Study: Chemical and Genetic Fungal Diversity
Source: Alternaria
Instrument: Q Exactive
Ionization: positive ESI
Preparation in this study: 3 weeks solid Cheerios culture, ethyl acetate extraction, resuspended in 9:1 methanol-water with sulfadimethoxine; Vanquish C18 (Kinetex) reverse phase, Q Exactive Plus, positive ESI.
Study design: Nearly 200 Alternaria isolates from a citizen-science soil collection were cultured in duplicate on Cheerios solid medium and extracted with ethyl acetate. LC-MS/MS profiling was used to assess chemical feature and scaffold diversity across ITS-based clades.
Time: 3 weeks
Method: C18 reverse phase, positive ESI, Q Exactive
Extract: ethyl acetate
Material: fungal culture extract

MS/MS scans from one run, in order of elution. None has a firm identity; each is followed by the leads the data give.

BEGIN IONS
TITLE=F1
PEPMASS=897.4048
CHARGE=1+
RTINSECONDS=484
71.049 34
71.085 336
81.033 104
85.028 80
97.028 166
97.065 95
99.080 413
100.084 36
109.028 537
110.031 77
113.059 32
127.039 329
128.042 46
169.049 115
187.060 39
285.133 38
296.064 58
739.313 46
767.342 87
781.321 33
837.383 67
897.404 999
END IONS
Ion formula probably C42H66NaO19+.
Assigned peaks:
897.404 C42H66NaO19+ (precursor)
781.321 C36H54NaO17+ (C6H12O2 lost)
767.342 C36H56NaO16+ (C6H10O3 lost)
296.064 C15H13NaO5+•
285.133 C14H21O6+
187.060 C8H11O5+
169.049 C8H9O4+
127.039 C6H7O3+
113.059 C6H9O2+
109.028 C6H5O2+
99.080 C6H11O+
97.065 C6H9O+
97.028 C5H5O2+
85.028 C4H5O2+
81.033 C5H5O+
71.085 C5H11+
71.049 C4H7O+

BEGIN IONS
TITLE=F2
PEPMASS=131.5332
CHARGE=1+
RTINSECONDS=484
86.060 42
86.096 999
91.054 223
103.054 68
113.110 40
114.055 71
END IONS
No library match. No confident formula.

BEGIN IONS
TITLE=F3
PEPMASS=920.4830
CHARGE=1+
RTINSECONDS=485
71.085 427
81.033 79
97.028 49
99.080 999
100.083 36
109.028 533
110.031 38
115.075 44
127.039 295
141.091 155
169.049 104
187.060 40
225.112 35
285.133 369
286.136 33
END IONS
C44H74NO19+; most likely C44H70O19 as [M+NH4]+. No structure assigned.
Assigned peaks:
285.133 C14H21O6+
169.049 C8H9O4+
141.091 C8H13O2+
127.039 C6H7O3+
115.075 C6H11O2+
109.028 C6H5O2+
99.080 C6H11O+
97.028 C5H5O2+
81.033 C5H5O+
71.085 C5H11+
